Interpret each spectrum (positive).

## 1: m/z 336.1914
69.0702	5	C5H9+
70.0654	15	C4H8N+
72.0810	5	C4H10N+
86.0965	100	C5H12N+
87.0997	6
112.0868	4	C5H10N3+
116.0704	7	C5H10NO2+
120.0807	62	C8H10N+
121.0842	5
132.1019	10	C6H14NO2+
143.1178	4	C7H15N2O+
146.0600	7	C9H8NO+
166.0862	21	C9H12NO2+
171.1127	12	C8H15N2O2+
177.1022	55	C10H13N2O+
178.1058	6
205.0972	9	C11H13N2O2+
223.1076	13	C11H15N2O3+
247.0418	5
Identity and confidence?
[M+H]+ of C17H25N3O4; a weak lead is Ile-Gly-Phe, CCC(C)C(N)C(=O)NCC(=O)NC(Cc1ccccc1)C(=O)O or something close to it. Confidence 0.59. RT 142 s.
Structure candidates for C17H25N3O4 [M+H]+, most likely first: Ile-Gly-Phe, CCC(C)C(N)C(=O)NCC(=O)NC(Cc1ccccc1)C(=O)O, p=0.59; Leu-Gly-Phe, CC(C)CC(N)C(=O)NCC(=O)NC(Cc1ccccc1)C(=O)O, p=0.15; not listed, p=0.26

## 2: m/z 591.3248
70.0654	78	C4H8N+
72.0810	19	C4H10N+
86.0965	100	C5H12N+
104.0527	10
116.0705	81	C5H10NO2+
120.0806	21	C8H10N+
155.1177	11	C8H15N2O+
173.1287	19	C8H17N2O2+
200.1390	11	C9H18N3O2+
201.1233	28	C9H17N2O3+
204.0865	29	C8H14NO5+
213.1233	20	C10H17N2O3+
229.1544	46	C11H21N2O3+
251.1387	68	C13H19N2O3+
279.1334	50	C14H19N2O4+
281.1488	83	C14H21N2O4+
282.1520	12
299.1594	74	C14H23N2O5+
300.1624	10
309.1437	54	C15H21N2O5+
310.1470	11
317.1703	41	C14H25N2O6+
327.1545	40	C15H23N2O6+
345.1659	28	C15H25N2O7+
360.1566	12
392.2178	30
422.2281	30
440.2400	11	C21H34N3O7+
What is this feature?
Ion C26H47N4O11+, likely [M+H]+ of C26H46N4O11; structure open. Confidence 0.76. RT 145 s.

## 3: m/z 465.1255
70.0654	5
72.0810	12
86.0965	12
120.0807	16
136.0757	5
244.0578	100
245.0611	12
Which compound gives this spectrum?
Small ions: 120.0807 C8H10N+, 86.0965 C5H12N+, 72.0810 C4H10N+, 70.0654 C4H8N+. Commonly read as 120.0807 (phenylalanine immonium), though other structures fit. Ranked ion formulas (unconfirmed): C19H21N4O10+, score 0.16. RT 140 s.

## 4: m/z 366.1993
60.0449	9	C2H6NO+
69.0701	4	C5H9+
70.0655	14	C4H8N+
72.0810	12	C4H10N+
86.0965	100	C5H12N+
87.0999	5
110.0712	7	C5H8N3+
116.0704	6	C5H10NO2+
120.0111	6
120.0807	40	C8H10N+
121.0840	7
136.0756	4	C8H10NO+
154.0839	8
166.0861	28	C9H12NO2+
173.1286	27	C8H17N2O2+
201.1231	23	C9H17N2O3+
207.1126	32	C11H15N2O2+
220.1524	5
235.1076	6	C12H15N2O3+
253.1181	27	C12H17N2O4+
253.1519	24
What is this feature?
[M+H]+ of C18H27N3O5; a weak lead is Ile-Ser-Phe, CCC(C)C(N)C(=O)NC(CO)C(=O)NC(Cc1ccccc1)C(=O)O or something close to it. Confidence 0.50. RT 142 s.
Structure candidates for C18H27N3O5 [M+H]+, most likely first: Ile-Ser-Phe, CCC(C)C(N)C(=O)NC(CO)C(=O)NC(Cc1ccccc1)C(=O)O, p=0.50; Leu-Ser-Phe, CC(C)CC(N)C(=O)NC(CO)C(=O)NC(Cc1ccccc1)C(=O)O, p=0.12; not listed, p=0.38

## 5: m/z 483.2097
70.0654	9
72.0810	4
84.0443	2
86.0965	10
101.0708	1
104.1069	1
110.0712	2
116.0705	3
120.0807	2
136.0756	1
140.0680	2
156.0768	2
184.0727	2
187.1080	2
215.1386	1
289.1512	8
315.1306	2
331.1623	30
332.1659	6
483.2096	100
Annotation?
Small ions: 120.0807 C8H10N+, 116.0705 C5H10NO2+, 86.0965 C5H12N+, 84.0443 C4H6NO+, 72.0810 C4H10N+, 70.0654 C4H8N+. Commonly read as 70.0654 (proline immonium), though other structures fit. Ranked ion formulas (unconfirmed): C24H32N2NaO7+, score 0.09. RT 145 s.

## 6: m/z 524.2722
60.0448	2	C2H6NO+
70.0655	42	C4H8N+
72.0811	18	C4H10N+
84.0444	5	C4H6NO+
84.0807	3	C5H10N+
86.0965	28	C5H12N+
101.0702	3	C4H9N2O+
102.0548	2	C4H8NO2+
110.0710	5	C5H8N3+
116.0706	7	C5H10NO2+
120.0807	10	C8H10N+
122.0270	2
129.1020	4	C6H13N2O+
130.0650	3	C9H8N+
136.0757	11	C8H10NO+
143.1182	6	C7H15N2O+
159.0911	3	C10H11N2+
187.1074	5	C8H15N2O3+
201.1231	3	C9H17N2O3+
203.1022	11	C8H15N2O4+
213.1233	3	C10H17N2O3+
250.1433	2	C14H20NO3+
267.1690	3
312.1513	2	C12H23N3NaO5+
411.2206	4
524.2716	100	C27H39N3NaO6+ precursor
Identity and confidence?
Ion C27H39N3NaO6+, likely [M+Na]+ of C27H39N3O6; structure open. This ion alone may not settle the call. Confidence 0.78. RT 145 s.

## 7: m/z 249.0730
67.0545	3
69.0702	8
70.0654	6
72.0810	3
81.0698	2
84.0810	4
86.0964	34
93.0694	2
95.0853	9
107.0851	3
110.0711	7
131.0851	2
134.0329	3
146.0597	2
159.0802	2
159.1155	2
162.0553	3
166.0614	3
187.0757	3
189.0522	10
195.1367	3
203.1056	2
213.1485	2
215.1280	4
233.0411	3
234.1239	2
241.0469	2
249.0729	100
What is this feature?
Precursor loses C2H4O2 to 189.0522. Small ions: 107.0851 C8H11+, 95.0853 C7H11+, 93.0694 C7H9+, 86.0964 C5H12N+, 84.0810 C5H10N+, 81.0698 C6H9+, 72.0810 C4H10N+, 69.0702 C5H9+, 67.0545 C5H7+. Commonly read as 86.0964 (leucine or isoleucine immonium), though other structures fit. RT 139 s.

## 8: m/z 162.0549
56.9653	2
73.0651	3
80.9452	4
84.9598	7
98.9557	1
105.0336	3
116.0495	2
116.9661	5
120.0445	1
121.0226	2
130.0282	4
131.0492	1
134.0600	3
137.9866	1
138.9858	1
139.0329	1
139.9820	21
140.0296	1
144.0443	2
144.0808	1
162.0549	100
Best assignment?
Ion formula C9H8NO2+; adduct and structure open. This scan alone may not settle the call. RT 142 s.

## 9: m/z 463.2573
70.0654	100	C4H8N+
72.0811	14	C4H10N+
84.0445	5	C4H6NO+
84.0808	5	C5H10N+
86.0965	53	C5H12N+
101.0709	5	C4H9N2O+
104.0528	18
110.0712	8	C5H8N3+
116.0705	9	C5H10NO2+
120.0808	32	C8H10N+
130.0650	7	C9H8N+
132.1019	7	C6H14NO2+
136.0754	6	C8H10NO+
149.0745	4
159.0919	13	C10H11N2+
170.0600	5	C11H8NO+
173.1289	6	C8H17N2O2+
201.1236	5	C9H17N2O3+
207.1130	5	C11H15N2O2+
215.1388	12	C10H19N2O3+
227.0822	5	C13H11N2O2+
229.1546	81	C11H21N2O3+
230.1583	8
244.1079	8	C13H14N3O2+
247.1328	5	C15H19O3+
260.1058	5
263.1392	10	C14H19N2O3+
265.1435	9	C15H21O4+
Best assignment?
Ion C23H35N4O6+, likely [M+H]+ of C23H34N4O6; structure open. Confidence 0.77. RT 144 s.

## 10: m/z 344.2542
70.0654	15	C4H8N+
72.0811	13	C4H10N+
86.0965	100	C5H12N+
87.0998	6
185.1648	18	C10H21N2O+
199.1803	28	C11H23N2O+
213.1596	6	C11H21N2O2+
227.1754	14	C12H23N2O2+
230.1579	6
231.1710	6	C11H23N2O3+
Which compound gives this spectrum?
[M+H]+ of C17H33N3O4; a weak lead is Leu-Ile-Val, CCC(C)C(NC(=O)C(N)CC(C)C)C(=O)NC(C(=O)O)C(C)C or something close to it. Confidence 0.51. RT 137 s.

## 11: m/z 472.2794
70.0655	26	C4H8N+
72.0811	97	C4H10N+
84.0809	7	C5H10N+
86.0965	46	C5H12N+
107.0490	13	C7H7O+
110.0712	9	C5H8N3+
112.1119	7	C7H14N+
116.0706	10	C5H10NO2+
120.0807	6	C8H10N+
137.0595	19	C8H9O2+
171.1132	6	C8H15N2O2+
179.0699	5	C10H11O3+
205.1337	10	C12H17N2O+
206.1175	68	C12H16NO2+
207.1211	8
213.1233	9	C10H17N2O3+
220.1333	8	C13H18NO2+
235.1439	21	C13H19N2O2+
236.1279	100	C13H18NO3+
237.1314	15
242.1500	8	C11H20N3O3+
276.2064	7	C16H26N3O+
277.1898	7	C16H25N2O2+
306.2168	8	C17H28N3O2+
307.1972	7
324.2268	5	C17H30N3O3+
455.2536	11	C26H35N2O5+ loss of NH3
472.2802	94	C26H38N3O5+ precursor
Which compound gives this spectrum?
Ion C26H38N3O5+, likely [M+H]+ of C26H37N3O5; structure open. Class: Phenols. This scan alone may not settle the call. Confidence 0.88. RT 141 s.
Structure candidates for C26H37N3O5 [M+H]+, most likely first: COc1cc(CCC(=O)NCCCN(CCCCN)C(=O)CCc2ccc(O)cc2)ccc1O (in silico), p=0.11; COc1cc(CCC(=O)N(CCCCN)CCCNC(=O)CCc2ccc(O)cc2)ccc1O (in silico), p=0.04; not listed, p=0.85

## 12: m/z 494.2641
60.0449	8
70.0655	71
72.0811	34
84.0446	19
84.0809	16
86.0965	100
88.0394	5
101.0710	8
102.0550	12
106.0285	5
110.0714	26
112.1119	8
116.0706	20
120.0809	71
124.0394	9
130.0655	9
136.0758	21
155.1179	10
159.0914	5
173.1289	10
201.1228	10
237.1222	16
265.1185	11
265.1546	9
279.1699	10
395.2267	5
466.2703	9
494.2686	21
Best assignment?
Small ions: 130.0655 C9H8N+, 120.0809 C8H10N+, 116.0706 C5H10NO2+, 112.1119 C7H14N+, 102.0550 C4H8NO2+, 101.0710 C4H9N2O+, 86.0965 C5H12N+, 84.0809 C5H10N+, 84.0446 C4H6NO+, 72.0811 C4H10N+, 70.0655 C4H8N+, 60.0449 C2H6NO+. Commonly read as 120.0809 (phenylalanine immonium), 86.0965 (leucine or isoleucine immonium), 84.0809 (lysine or pipecolate immonium), though other structures fit. Ranked ion formulas (unconfirmed): C28H36N3O5+, score 0.09. RT 143 s.

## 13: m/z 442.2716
70.0654	22	C4H8N+
72.0810	53	C4H10N+
86.0965	29	C5H12N+
107.0490	14	C7H7O+
112.1119	4	C7H14N+
116.0705	20	C5H10NO2+
120.0807	12	C8H10N+
136.0757	7	C8H10NO+
149.0597	6	C9H9O2+
177.0542	6	C10H9O3+
198.0909	5	C13H12NO+
205.1336	15	C12H17N2O+
206.1175	100	C12H16NO2+
207.1208	14
210.1122	6	C11H16NO3+
213.1234	6	C10H17N2O3+
220.1331	9	C13H18NO2+
229.1543	7	C11H21N2O3+
276.2056	7	C16H26N3O+
277.1880	7
294.2162	6	C16H28N3O2+
357.1806	17	C20H25N2O4+ loss of C5H11N
358.1835	7
425.2447	7	C25H33N2O4+ loss of NH3
442.2697	53	C25H36N3O4+ precursor
Which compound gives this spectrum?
Ion C25H36N3O4+, likely [M+H]+ of C25H35N3O4; structure open. Confidence 0.83. RT 137 s.
Structure candidates for C25H35N3O4 [M+H]+, most likely first: NCCCCN(CCCNC(=O)CCc1ccc(O)cc1)C(=O)CCc1ccc(O)cc1 (in silico), p=0.09; O=C(CCc1ccc(O)cc1)NCCCCNCCCNC(=O)CCc1ccc(O)cc1 (in silico), p=0.05; not listed, p=0.86

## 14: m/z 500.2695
70.0654	62	C4H8N+
72.0811	8	C4H10N+
86.0965	40	C5H12N+
215.1391	100	C10H19N2O3+
216.1425	11
229.1546	4	C11H21N2O3+
Which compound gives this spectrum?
Tentative composition C22H38N5O8+. Confidence 0.82. RT 140 s.

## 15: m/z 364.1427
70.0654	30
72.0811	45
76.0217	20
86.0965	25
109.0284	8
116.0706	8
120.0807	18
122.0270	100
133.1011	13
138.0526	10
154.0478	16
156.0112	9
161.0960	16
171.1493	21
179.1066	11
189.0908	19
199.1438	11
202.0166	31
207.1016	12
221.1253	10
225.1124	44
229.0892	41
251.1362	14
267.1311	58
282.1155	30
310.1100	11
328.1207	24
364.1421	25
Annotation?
Likely calcium adduct ion: CaC17H26NO5+. Confidence 0.50. RT 140 s.

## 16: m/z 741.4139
70.0654	33	C4H8N+
72.0811	100	C4H10N+
86.0965	43	C5H12N+
162.0546	8	C9H8NO2+
169.0974	7	C8H13N2O2+
171.1126	8	C8H15N2O2+
185.1645	20	C10H21N2O+
187.1077	55	C8H15N2O3+
213.1596	21	C11H21N2O2+
244.0931	17
244.1299	12
258.1448	10
272.1235	50
298.1392	4
315.1646	8
343.1613	19
385.2072	20
442.2291	9
456.2361	12
484.2760	8
555.3138	9
Annotation?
Tentative composition C33H57N8O11+. This scan alone may not settle the call. Confidence 0.69. RT 137 s.

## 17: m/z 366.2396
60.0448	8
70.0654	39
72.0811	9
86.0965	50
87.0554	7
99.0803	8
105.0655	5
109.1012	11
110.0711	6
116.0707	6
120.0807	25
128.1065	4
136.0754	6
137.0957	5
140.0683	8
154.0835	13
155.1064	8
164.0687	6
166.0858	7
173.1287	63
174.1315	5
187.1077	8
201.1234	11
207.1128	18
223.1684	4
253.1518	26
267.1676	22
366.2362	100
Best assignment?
Small ions: 120.0807 C8H10N+, 116.0707 C5H10NO2+, 109.1012 C8H13+, 105.0655 C3H9N2O2+, 87.0554 C3H7N2O+, 86.0965 C5H12N+, 72.0811 C4H10N+, 70.0654 C4H8N+, 60.0448 C2H6NO+. Commonly read as 120.0807 (phenylalanine immonium), 86.0965 (leucine or isoleucine immonium), 70.0654 (proline immonium), though other structures fit. RT 146 s.

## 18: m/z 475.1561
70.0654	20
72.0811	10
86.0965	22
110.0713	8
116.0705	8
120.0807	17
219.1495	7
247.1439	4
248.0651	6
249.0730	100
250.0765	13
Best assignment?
Small ions: 120.0807 C8H10N+, 116.0705 C5H10NO2+, 86.0965 C5H12N+, 72.0811 C4H10N+, 70.0654 C4H8N+. Commonly read as 120.0807 (phenylalanine immonium), 86.0965 (leucine or isoleucine immonium), 70.0654 (proline immonium), though other structures fit. RT 139 s.

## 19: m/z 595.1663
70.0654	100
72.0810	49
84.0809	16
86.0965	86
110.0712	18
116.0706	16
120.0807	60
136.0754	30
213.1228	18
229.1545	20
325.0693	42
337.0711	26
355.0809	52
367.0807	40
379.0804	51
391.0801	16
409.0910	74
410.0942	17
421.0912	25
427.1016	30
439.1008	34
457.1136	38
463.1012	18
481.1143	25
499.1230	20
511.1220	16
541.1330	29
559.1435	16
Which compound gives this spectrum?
Precursor loses 2 H2O to 559.1435, 3 H2O to 541.1330. Small ions: 120.0807 C8H10N+, 116.0706 C5H10NO2+, 86.0965 C5H12N+, 84.0809 C5H10N+, 72.0810 C4H10N+, 70.0654 C4H8N+. Commonly read as 120.0807 (phenylalanine immonium), 86.0965 (leucine or isoleucine immonium), 84.0809 (lysine or pipecolate immonium), though other structures fit. RT 138 s.

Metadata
Sample origin: Mus musculus
Instrument: Q Exactive
Strain: C57BL/6N
Material: feces
Method: C18 UHPLC, Q Exactive, positive mode
Project: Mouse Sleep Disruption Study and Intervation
Keywords: Sleep Disruption
Repository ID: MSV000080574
